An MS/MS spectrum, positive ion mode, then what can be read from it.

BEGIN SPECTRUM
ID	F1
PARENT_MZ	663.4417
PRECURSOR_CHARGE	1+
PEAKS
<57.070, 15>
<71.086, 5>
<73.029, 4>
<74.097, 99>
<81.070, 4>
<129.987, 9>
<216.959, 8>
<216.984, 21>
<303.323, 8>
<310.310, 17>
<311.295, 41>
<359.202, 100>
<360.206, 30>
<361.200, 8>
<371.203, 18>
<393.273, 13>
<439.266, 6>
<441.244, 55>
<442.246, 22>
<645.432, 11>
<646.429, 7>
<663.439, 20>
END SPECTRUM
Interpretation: By mass alone: 74.097 C4H12N+, 57.070 C4H9+. No formula scored well. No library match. Retention 10.8 min.

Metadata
Source given for the study: environmental samples
Mass spectrometer: Q Exactive HF
Preparation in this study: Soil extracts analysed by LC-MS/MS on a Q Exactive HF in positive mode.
Material: forest soil
Setting: forest
Method: positive mode LC-MS/MS, Q Exactive HF
Title: Tuebingen Forest Soil Meta-Metabolome
